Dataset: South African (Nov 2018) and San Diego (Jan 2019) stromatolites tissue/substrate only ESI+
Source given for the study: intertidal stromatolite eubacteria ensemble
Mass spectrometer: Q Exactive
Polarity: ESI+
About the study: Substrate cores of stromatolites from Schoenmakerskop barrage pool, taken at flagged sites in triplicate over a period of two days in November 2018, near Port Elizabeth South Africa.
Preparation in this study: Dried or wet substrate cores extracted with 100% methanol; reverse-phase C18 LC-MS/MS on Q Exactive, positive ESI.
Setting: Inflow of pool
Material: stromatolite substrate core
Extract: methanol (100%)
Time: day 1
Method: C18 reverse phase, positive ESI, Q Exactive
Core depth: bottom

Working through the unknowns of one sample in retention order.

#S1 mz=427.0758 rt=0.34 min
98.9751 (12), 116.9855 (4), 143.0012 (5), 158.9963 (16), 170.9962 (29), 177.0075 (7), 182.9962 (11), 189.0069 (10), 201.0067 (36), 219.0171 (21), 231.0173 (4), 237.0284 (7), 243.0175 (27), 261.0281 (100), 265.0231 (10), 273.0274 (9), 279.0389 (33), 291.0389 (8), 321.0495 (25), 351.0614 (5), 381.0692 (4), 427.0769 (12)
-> Likely metal adduct ion. (p = 0.58)

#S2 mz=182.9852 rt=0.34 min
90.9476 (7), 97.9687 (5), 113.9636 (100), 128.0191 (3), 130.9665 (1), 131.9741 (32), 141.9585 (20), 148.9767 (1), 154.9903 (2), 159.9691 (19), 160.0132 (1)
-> Likely inorganic or metal-containing ion. (p = 0.80)

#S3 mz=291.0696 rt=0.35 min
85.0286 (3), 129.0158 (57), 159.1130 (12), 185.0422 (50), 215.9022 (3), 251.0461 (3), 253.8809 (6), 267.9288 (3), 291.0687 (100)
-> Ion formula probably C9H16NaO9+. (p = 0.63).
Possible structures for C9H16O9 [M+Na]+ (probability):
  2-(beta-mannosyl)-glyceric acid, O=C(O)C(CO)OC1OC(CO)C(O)C(O)C1O, p=0.13
  beta-mannosylglycerate, O=C(OC1OC(CO)C(O)C(O)C1O)C(O)CO, p=0.04
  other, p=0.83
Fragment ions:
  291.0687: C9H16NaO9+ (precursor)
  185.0422: C6H10NaO5+
  129.0158: C3H6NaO4+
  85.0286: C4H5O2+

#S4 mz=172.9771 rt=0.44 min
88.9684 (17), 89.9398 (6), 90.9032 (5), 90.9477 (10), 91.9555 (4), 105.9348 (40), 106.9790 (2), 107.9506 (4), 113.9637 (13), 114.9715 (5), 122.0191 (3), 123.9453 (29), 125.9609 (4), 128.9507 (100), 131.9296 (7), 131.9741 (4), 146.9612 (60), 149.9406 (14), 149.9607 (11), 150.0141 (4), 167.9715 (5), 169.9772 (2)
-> Likely inorganic or metal-containing ion. (p = 0.80)

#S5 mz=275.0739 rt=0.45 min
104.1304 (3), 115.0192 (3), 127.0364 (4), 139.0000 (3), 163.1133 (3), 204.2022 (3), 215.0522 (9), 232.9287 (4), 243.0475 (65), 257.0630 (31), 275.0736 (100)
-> Ion formula probably C9H16NaO8+. Another ion of the same compound would help confirm this. (p = 0.57).
Fragment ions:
  275.0736: C9H16NaO8+ (precursor)
  257.0630: C9H14NaO7+ loss of H2O
  243.0475: C8H12NaO7+ loss of CH4O
  215.0522: C7H12NaO6+ loss of C2H4O2
  139.0000: C4H4NaO4+
  127.0364: C4H8NaO3+

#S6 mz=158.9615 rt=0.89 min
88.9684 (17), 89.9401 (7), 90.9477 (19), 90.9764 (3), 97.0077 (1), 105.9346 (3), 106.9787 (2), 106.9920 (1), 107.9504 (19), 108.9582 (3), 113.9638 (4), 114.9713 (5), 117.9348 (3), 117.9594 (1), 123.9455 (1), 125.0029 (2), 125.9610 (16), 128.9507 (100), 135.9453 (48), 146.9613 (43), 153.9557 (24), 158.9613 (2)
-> Likely inorganic or metal-containing ion. (p = 0.80)

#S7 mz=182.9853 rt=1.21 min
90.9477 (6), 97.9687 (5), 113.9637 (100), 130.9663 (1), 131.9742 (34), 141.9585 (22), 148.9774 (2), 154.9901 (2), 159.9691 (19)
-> Likely inorganic or metal-containing ion. (p = 0.80)

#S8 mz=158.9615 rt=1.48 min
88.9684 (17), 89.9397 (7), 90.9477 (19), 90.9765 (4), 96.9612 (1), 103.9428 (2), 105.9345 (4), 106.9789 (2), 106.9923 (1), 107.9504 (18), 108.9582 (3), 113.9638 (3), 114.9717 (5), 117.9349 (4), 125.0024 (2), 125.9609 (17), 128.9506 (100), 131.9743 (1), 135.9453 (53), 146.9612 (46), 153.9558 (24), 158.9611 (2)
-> Likely inorganic or metal-containing ion. (p = 0.80)

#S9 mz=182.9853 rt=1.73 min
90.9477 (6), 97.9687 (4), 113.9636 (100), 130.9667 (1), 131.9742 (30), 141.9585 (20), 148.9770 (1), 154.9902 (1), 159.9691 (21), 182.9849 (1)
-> Likely inorganic or metal-containing ion. (p = 0.80)

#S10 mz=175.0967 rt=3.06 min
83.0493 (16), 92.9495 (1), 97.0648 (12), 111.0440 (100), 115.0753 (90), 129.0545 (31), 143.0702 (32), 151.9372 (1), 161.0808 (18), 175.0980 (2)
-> [M+H]+ of C8H14O4, probably Dimethyl adipate, COC(=O)CCCCC(=O)OC. Class: Fatty Acyls. (p = 0.75).
Possible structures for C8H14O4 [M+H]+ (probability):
  Dimethyl adipate, COC(=O)CCCCC(=O)OC, p=0.75
  other, p=0.25
Fragment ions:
  175.0980: C8H15O4+ (precursor)
  161.0808: C7H13O4+ loss of CH2
  143.0702: C7H11O3+ loss of CH4O
  129.0545: C6H9O3+ loss of C2H6O
  115.0753: C6H11O2+ loss of C2H4O2
  111.0440: C6H7O2+ loss of C2H8O2
  97.0648: C6H9O+ loss of C2H6O3
  83.0493: C5H7O+ loss of C3H8O3

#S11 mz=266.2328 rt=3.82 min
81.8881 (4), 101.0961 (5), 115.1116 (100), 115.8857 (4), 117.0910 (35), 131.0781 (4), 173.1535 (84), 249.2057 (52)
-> [M+NH4]+ of C13H28O4, probably Tri(propylene glycol) butyl ether, CCCCOCC(C)OCC(C)OCC(C)O. Class: Organooxygen compounds. (p = 0.71).
Possible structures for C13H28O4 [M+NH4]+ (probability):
  Tri(propylene glycol) butyl ether, CCCCOCC(C)OCC(C)OCC(C)O, p=0.71
  3-[3-(3-butoxypropoxy)propoxy]propan-1-ol, CCCCOCCCOCCCOCCCO, p=0.08
  other, p=0.21
Fragment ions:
  249.2057: C13H29O4+ loss of NH3
  173.1535: C10H21O2+ loss of C3H11NO2
  117.0910: C6H13O2+
  115.1116: C7H15O+
  101.0961: C6H13O+

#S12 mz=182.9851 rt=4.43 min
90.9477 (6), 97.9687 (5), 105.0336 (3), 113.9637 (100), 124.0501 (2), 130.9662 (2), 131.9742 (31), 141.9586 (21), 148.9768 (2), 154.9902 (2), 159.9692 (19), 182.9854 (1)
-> Likely inorganic or metal-containing ion. (p = 0.80)

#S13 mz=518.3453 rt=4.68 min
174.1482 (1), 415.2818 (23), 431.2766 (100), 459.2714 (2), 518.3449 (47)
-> Ion formula probably C28H49NNaO6+. A better scan would help confirm this. (p = 0.74).
Fragment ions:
  518.3449: C28H49NNaO6+ (precursor)
  431.2766: C24H40NaO5+ loss of C4H9NO
  415.2818: C24H40NaO4+

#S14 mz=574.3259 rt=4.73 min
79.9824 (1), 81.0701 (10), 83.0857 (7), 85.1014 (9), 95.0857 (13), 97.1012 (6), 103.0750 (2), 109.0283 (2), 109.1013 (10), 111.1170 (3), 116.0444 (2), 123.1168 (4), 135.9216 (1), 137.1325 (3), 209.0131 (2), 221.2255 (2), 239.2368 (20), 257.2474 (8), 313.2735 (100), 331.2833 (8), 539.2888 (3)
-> Tentatively the lipid SQMG 16:0 (C25H48O11S, [M+NH4]+). (p = 0.59).
Fragment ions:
  331.2833: C19H39O4+
  313.2735: C19H37O3+
  257.2474: C16H33O2+
  239.2368: C16H31O+
  123.1168: C9H15+
  109.1013: C8H13+
  97.1012: C7H13+
  95.0857: C7H11+
  85.1014: C6H13+
  83.0857: C6H11+
  81.0701: C6H9+

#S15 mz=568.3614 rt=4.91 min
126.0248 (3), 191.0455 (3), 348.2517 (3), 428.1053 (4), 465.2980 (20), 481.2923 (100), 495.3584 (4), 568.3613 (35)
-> Likely the lipid LDGTS 22:6 (C32H51NO6, [M+Na]+). Another ion of the same compound would help confirm this. (p = 0.74).
Fragment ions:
  568.3613: C32H51NNaO6+ (precursor)
  481.2923: C28H42NaO5+ loss of C4H9NO

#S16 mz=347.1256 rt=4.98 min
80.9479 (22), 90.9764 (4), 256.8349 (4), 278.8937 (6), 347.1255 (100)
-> Composition C20H20NaO4+; not identified further. Another ion of the same compound would help confirm this.

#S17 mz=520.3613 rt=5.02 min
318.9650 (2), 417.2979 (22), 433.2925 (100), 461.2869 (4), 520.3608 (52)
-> Ion formula probably C28H51NNaO6+. A better scan would help confirm this. (p = 0.82).
Fragment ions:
  520.3608: C28H51NNaO6+ (precursor)
  461.2869: C25H42NaO6+ loss of C3H9N
  433.2925: C24H42NaO5+ loss of C4H9NO
  417.2979: C24H42NaO4+

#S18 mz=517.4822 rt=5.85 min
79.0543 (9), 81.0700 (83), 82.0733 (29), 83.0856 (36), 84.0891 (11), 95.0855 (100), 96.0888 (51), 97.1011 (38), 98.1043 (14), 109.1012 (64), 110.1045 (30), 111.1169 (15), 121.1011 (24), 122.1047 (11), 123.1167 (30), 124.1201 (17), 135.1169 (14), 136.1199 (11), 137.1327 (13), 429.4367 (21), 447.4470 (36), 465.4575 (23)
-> Ion formula probably C31H65O5+. (p = 0.74).
Fragment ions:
  137.1327: C10H17+
  135.1169: C10H15+
  123.1167: C9H15+
  121.1011: C9H13+
  111.1169: C8H15+
  109.1012: C8H13+
  97.1011: C7H13+
  95.0855: C7H11+
  83.0856: C6H11+
  81.0700: C6H9+
  79.0543: C6H7+

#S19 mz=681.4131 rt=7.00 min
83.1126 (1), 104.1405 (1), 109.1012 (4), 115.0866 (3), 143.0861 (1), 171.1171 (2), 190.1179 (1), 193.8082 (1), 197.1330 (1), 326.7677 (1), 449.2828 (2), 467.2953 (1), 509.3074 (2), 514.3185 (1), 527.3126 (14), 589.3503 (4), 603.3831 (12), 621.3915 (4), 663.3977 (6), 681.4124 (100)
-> [M+Na]+ of C42H58O6; best candidate, uncertain: Fucoxanthin, CC(=O)OC1CC(C)(C)C(=C=CC(C)=CC=CC(C)=CC=CC=C(C)C=CC=C(C)C(=O)CC23OC2(C)CC(O)CC3(C)C)C(C)(O)C1. Class: Prenol lipids. (p = 0.65).
Possible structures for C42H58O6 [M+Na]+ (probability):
  Fucoxanthin, CC(=O)OC1CC(C)(C)C(=C=CC(C)=CC=CC(C)=CC=CC=C(C)C=CC=C(C)C(=O)CC23OC2(C)CC(O)CC3(C)C)C(C)(O)C1, p=0.65
  other, p=0.35
Fragment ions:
  681.4124: C42H58NaO6+ (precursor)
  621.3915: C40H54NaO4+ loss of C2H4O2
  527.3126: C33H44NaO4+
  467.2953: C33H39O2+
  197.1330: C15H17+
  171.1171: C13H15+
  143.0861: C11H11+
  109.1012: C8H13+

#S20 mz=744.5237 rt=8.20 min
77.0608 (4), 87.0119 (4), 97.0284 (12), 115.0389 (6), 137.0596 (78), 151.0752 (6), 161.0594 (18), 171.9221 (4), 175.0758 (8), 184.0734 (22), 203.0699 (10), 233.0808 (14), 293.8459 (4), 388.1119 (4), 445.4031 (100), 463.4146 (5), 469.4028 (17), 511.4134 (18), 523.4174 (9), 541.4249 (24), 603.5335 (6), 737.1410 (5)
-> Ion formula probably C40H74NO11+. (p = 0.68).
Fragment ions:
  603.5335: C39H71O4+
  463.4146: C30H55O3+
  445.4031: C30H53O2+
  233.0808: C13H13O4+
  203.0699: C12H11O3+
  184.0734: C9H12O4+•
  175.0758: C11H11O2+
  161.0594: C10H9O2+
  151.0752: C9H11O2+
  137.0596: C8H9O2+
  115.0389: C5H7O3+
  97.0284: C5H5O2+

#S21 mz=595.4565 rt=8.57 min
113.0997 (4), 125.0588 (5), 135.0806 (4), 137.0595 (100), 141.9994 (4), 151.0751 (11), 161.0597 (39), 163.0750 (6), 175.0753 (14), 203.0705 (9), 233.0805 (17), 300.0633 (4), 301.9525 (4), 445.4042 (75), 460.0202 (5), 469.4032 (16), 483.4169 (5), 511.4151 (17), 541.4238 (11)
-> Ion C35H63O7+, likely [M+H]+ of C35H62O7; structure open. Class: Organooxygen compounds. (p = 0.89).
Fragment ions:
  541.4238: C35H57O4+ loss of 3 H2O
  511.4151: C34H55O3+ loss of CH8O4
  469.4032: C32H53O2+
  445.4042: C30H53O2+
  233.0805: C13H13O4+
  203.0705: C12H11O3+
  175.0753: C11H11O2+
  163.0750: C10H11O2+
  161.0597: C10H9O2+
  151.0751: C9H11O2+
  137.0595: C8H9O2+
  135.0806: C9H11O+
  125.0588: C7H9O2+

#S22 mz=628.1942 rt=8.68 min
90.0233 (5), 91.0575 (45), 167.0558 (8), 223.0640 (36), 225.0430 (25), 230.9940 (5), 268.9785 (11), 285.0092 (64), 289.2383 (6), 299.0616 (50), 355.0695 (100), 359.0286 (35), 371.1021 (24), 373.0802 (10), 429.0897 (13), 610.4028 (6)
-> Likely siloxane background ion. (p = 0.95)
